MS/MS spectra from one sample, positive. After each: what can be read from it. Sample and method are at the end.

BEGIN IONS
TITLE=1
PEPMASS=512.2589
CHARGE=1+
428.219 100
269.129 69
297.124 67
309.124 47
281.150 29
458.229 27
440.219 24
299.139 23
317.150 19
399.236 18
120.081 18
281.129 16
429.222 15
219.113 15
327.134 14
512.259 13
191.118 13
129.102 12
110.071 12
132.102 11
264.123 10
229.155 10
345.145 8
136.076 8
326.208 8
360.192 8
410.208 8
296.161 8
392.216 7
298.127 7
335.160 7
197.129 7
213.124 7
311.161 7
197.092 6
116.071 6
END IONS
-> C24H38N3O9+; most likely C24H37N3O9 as [M+H]+. No structure assigned. This scan alone may not settle the call. Retention 3.0 min.
Annotated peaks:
110.071: C5H8N3+
116.071: C5H10NO2+
132.102: C6H14NO2+
191.118: C11H15N2O+
197.092: C9H13N2O3+
197.129: C10H17N2O2+
213.124: C10H17N2O3+
219.113: C12H15N2O2+
229.155: C11H21N2O3+
264.123: C14H18NO4+
269.129: C16H17N2O2+
281.129: C17H17N2O2+
281.150: C14H21N2O4+
296.161: C14H22N3O4+
311.161: C15H23N2O5+
317.150: C17H21N2O4+
326.208: C16H28N3O4+
335.160: C17H23N2O5+
360.192: C19H26N3O4+
410.208: C23H28N3O4+
428.219: C23H30N3O5+
440.219: C24H30N3O5+
458.229: C24H32N3O6+
512.259: C24H38N3O9+ (precursor)

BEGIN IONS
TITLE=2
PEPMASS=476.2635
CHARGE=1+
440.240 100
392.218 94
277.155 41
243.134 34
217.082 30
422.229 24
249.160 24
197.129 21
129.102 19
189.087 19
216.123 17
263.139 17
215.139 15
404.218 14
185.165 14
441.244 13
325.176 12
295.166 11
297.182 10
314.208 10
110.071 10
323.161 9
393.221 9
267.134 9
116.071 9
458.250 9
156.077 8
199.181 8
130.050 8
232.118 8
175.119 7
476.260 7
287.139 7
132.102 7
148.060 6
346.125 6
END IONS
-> Small ions: 156.077 C6H10N3O2+, 132.102 C6H14NO2+, 130.050 C5H8NO3+, 116.071 C5H10NO2+, 110.071 C5H8N3+. No formula scored well. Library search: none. Retention 1.3 min.

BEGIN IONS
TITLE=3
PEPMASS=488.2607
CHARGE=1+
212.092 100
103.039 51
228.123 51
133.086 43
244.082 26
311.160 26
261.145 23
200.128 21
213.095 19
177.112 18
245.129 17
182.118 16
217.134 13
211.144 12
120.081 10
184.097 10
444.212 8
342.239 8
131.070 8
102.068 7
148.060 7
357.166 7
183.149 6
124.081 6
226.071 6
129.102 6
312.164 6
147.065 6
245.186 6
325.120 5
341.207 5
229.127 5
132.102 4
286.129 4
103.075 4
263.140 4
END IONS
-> C22H38N3O9+; most likely C22H37N3O9 as [M+H]+. No structure assigned. Likely class: Carboxylic acids and derivatives. Retention 3.7 min.
Annotated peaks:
103.039: C4H7O3+
103.075: C5H11O2+
131.070: C6H11O3+
132.102: C6H14NO2+
133.086: C6H13O3+
147.065: C6H11O4+
148.060: C5H10NO4+
177.112: C8H17O4+
182.118: C10H16NO2+
183.149: C10H19N2O+
184.097: C9H14NO3+
200.128: C10H18NO3+
211.144: C11H19N2O2+
212.092: C10H14NO4+
217.134: C13H17N2O+
226.071: C10H12NO5+
228.123: C11H18NO4+
244.082: C10H14NO6+
245.129: C14H17N2O2+
245.186: C12H25N2O3+
261.145: C11H21N2O5+
286.129: C13H20NO6+
311.160: C15H23N2O5+
341.207: C17H29N2O5+
342.239: C17H32N3O4+
357.166: C16H25N2O7+

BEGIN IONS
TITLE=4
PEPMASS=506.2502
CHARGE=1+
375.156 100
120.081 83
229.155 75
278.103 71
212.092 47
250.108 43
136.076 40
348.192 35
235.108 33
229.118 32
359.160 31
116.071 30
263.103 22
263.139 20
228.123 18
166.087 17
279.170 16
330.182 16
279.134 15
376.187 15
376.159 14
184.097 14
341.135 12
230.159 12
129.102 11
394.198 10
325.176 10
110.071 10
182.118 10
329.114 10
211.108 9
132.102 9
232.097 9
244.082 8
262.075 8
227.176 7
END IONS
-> Tentative composition C25H36N3O8+. This scan alone may not settle the call. Retention 3.5 min.
Annotated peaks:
110.071: C5H8N3+
116.071: C5H10NO2+
132.102: C6H14NO2+
166.087: C9H12NO2+
182.118: C10H16NO2+
184.097: C9H14NO3+
211.108: C10H15N2O3+
212.092: C10H14NO4+
227.176: C12H23N2O2+
228.123: C11H18NO4+
229.118: C10H17N2O4+
229.155: C11H21N2O3+
232.097: C13H14NO3+
235.108: C12H15N2O3+
244.082: C10H14NO6+
250.108: C13H16NO4+
263.103: C13H15N2O4+
263.139: C14H19N2O3+
278.103: C14H16NO5+
279.134: C14H19N2O4+
279.170: C15H23N2O3+
325.176: C16H25N2O5+
329.114: C17H17N2O5+
330.182: C18H24N3O3+
341.135: C15H21N2O7+
348.192: C18H26N3O4+
359.160: C19H23N2O5+
375.156: C19H23N2O6+
376.187: C19H26N3O5+
394.198: C19H28N3O6+

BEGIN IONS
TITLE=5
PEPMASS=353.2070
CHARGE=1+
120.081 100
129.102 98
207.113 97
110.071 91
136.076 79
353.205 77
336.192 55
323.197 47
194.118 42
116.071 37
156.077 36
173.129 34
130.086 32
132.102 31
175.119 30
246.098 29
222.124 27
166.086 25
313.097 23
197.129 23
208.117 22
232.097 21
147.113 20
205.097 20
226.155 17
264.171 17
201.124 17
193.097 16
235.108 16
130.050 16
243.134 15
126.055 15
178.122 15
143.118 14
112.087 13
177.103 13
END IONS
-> Mass differences fit CH2O to 323.197. Small ions: 173.129 C8H17N2O2+, 147.113 C6H15N2O2+, 143.118 C7H15N2O+, 132.102 C6H14NO2+, 130.086 C6H12NO2+, 130.050 C5H8NO3+, 126.055 C6H8NO2+, 116.071 C5H10NO2+, 112.087 C5H10N3+, 110.071 C5H8N3+. Possible markers: 110.071 (histidine immonium). Ranked ion formulas (unconfirmed): C18H29N2O5+ (64% of fragment height). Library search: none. Retention 2.2 min.

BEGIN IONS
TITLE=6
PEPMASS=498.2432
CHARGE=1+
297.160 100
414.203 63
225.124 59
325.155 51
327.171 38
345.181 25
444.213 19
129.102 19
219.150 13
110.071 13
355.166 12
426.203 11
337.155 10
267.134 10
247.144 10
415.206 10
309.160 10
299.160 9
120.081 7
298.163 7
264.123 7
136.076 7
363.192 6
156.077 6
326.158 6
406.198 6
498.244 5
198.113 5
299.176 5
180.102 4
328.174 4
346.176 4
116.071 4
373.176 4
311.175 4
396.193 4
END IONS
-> Mass differences fit 3 H2O to 444.213. Small ions: 156.077 C6H10N3O2+, 110.071 C5H8N3+. No formula scored well. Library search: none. Retention 1.7 min.

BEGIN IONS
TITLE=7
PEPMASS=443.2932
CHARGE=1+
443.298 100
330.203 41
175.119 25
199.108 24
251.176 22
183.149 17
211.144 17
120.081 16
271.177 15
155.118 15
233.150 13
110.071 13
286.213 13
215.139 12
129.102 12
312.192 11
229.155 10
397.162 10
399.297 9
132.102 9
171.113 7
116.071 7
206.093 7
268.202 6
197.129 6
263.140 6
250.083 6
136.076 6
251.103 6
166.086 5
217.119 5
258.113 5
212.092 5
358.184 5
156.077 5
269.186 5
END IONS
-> Small ions: 171.113 C8H15N2O2+, 156.077 C6H10N3O2+, 155.118 C8H15N2O+, 132.102 C6H14NO2+, 116.071 C5H10NO2+, 110.071 C5H8N3+. Possible markers: 110.071 (histidine immonium). No formula scored well. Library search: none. Retention 2.8 min.

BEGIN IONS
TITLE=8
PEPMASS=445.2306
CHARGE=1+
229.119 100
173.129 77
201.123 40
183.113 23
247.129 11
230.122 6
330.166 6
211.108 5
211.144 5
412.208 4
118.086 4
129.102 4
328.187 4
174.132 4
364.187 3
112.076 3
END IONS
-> C19H33N4O8+; most likely C19H32N4O8 as [M+H]+. No structure assigned. This scan alone may not settle the call. Retention 1.7 min.
Annotated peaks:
118.086: C5H12NO2+
173.129: C8H17N2O2+
183.113: C9H15N2O2+
201.123: C9H17N2O3+
211.108: C10H15N2O3+
211.144: C11H19N2O2+
229.119: C10H17N2O4+
247.129: C10H19N2O5+
330.166: C14H24N3O6+

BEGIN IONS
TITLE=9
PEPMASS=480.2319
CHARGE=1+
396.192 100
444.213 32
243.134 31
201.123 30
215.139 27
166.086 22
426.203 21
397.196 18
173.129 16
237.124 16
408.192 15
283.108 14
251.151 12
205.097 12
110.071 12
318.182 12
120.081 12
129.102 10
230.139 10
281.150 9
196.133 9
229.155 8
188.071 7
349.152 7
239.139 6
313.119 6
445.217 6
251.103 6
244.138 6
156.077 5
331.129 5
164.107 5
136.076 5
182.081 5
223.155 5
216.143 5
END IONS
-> Small ions: 173.129 C8H17N2O2+, 164.107 C10H14NO+, 156.077 C6H10N3O2+, 110.071 C5H8N3+. No formula scored well. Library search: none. Retention 2.6 min.

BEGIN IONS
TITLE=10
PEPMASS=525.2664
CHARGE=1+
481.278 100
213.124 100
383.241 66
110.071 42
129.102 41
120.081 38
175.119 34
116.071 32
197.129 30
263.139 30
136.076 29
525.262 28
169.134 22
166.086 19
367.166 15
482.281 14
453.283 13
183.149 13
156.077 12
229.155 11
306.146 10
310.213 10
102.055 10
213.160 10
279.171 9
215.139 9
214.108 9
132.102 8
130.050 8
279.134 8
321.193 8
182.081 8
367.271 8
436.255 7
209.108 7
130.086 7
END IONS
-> Mass differences fit CO2 to 481.278. Small ions: 169.134 C9H17N2O+, 156.077 C6H10N3O2+, 132.102 C6H14NO2+, 130.086 C6H12NO2+, 130.050 C5H8NO3+, 116.071 C5H10NO2+, 110.071 C5H8N3+, 102.055 C4H8NO2+. Possible markers: 110.071 (histidine immonium). Ranked ion formulas (unconfirmed): C23H37N6O8+ (97% of fragment height). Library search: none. Retention 3.0 min.

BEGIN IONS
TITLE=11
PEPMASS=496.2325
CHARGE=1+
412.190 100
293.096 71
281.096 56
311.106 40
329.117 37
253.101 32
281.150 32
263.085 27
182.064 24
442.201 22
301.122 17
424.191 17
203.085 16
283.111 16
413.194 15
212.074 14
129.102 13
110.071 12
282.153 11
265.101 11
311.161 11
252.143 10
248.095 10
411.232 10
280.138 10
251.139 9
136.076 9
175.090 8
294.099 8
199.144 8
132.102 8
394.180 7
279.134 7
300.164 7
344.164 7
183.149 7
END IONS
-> Mass differences fit 3 H2O to 442.201. Small ions: 132.102 C6H14NO2+, 110.071 C5H8N3+. No formula scored well. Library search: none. Retention 2.2 min.

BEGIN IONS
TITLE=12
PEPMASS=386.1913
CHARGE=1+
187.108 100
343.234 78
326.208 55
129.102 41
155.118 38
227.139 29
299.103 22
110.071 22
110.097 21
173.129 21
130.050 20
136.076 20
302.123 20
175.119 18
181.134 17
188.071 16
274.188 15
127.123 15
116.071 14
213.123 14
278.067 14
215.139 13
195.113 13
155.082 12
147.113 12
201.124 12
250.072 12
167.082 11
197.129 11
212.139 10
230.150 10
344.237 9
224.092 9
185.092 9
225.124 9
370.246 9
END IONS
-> Small ions: 173.129 C8H17N2O2+, 167.082 C8H11N2O2+, 155.118 C8H15N2O+, 155.082 C7H11N2O2+, 147.113 C6H15N2O2+, 130.050 C5H8NO3+, 127.123 C7H15N2+, 116.071 C5H10NO2+, 110.097 C7H12N+, 110.071 C5H8N3+. Possible markers: 110.071 (histidine immonium). No formula scored well. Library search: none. Retention 1.0 min.

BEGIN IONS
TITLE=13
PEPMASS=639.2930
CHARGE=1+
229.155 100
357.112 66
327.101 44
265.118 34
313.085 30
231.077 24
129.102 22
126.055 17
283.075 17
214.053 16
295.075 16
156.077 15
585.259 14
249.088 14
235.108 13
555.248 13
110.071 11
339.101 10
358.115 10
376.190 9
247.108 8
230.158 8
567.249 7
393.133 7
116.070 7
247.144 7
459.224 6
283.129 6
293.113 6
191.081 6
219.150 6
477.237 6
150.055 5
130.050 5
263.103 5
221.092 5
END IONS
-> Small ions: 156.077 C6H10N3O2+, 130.050 C5H8NO3+, 126.055 C6H8NO2+, 116.070 C5H10NO2+, 110.071 C5H8N3+. No formula scored well. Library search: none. Retention 1.7 min.

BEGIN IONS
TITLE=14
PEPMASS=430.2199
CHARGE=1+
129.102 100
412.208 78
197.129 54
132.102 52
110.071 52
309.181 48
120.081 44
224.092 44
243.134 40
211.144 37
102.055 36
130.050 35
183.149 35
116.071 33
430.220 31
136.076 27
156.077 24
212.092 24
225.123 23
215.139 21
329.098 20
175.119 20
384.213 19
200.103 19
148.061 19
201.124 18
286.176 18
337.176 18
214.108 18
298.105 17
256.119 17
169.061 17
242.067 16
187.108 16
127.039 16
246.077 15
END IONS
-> C19H32N3O8+; most likely C19H31N3O8 as [M+H]+. No structure assigned. This scan alone may not settle the call. Retention 2.2 min.
Annotated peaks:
102.055: C4H8NO2+
110.071: C5H8N3+
116.071: C5H10NO2+
127.039: C6H7O3+
130.050: C5H8NO3+
132.102: C6H14NO2+
148.061: C5H10NO4+
156.077: C6H10N3O2+
169.061: C7H9N2O3+
183.149: C10H19N2O+
187.108: C8H15N2O3+
197.129: C10H17N2O2+
200.103: C8H14N3O3+
201.124: C9H17N2O3+
211.144: C11H19N2O2+
212.092: C10H14NO4+
214.108: C10H16NO4+
215.139: C10H19N2O3+
224.092: C11H14NO4+
225.123: C11H17N2O3+
242.067: C10H12NO6+
243.134: C11H19N2O4+
256.119: C12H18NO5+
286.176: C13H24N3O4+
309.181: C16H25N2O4+
329.098: C13H17N2O8+
337.176: C17H25N2O5+
384.213: C18H30N3O6+
412.208: C19H30N3O7+
430.220: C19H32N3O8+ (precursor)

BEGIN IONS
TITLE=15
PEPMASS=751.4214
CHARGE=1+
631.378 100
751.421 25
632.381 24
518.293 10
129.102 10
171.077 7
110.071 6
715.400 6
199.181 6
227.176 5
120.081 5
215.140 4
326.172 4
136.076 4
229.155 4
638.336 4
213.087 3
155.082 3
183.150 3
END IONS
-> Small ions: 171.077 C7H11N2O3+, 110.071 C5H8N3+. No formula scored well. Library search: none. Retention 2.4 min.

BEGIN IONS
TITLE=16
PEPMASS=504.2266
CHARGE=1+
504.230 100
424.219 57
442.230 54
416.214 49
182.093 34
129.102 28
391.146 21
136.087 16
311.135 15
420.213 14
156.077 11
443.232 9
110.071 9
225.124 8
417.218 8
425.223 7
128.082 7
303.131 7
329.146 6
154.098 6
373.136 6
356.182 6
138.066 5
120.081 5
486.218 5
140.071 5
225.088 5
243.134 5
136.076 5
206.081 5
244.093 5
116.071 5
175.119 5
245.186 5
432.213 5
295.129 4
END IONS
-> Small ions: 156.077 C6H10N3O2+, 154.098 C7H12N3O+, 140.071 C7H10NO2+, 138.066 C6H8N3O+, 128.082 C5H10N3O+, 116.071 C5H10NO2+, 110.071 C5H8N3+. Possible markers: 110.071 (histidine immonium). No formula scored well. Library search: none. Retention 1.9 min.

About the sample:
Sample origin: Filimonas sp. YR581
Acquired on: Q Exactive
Extract: methanol-water (1:1)
Strain: Filimonas sp. YR581
Material: culture supernatant
Medium: R2A
Method: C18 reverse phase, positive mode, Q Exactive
Study: Populus trees 153 microbial isolates
Tags: Populus tree, Plant-microbiome
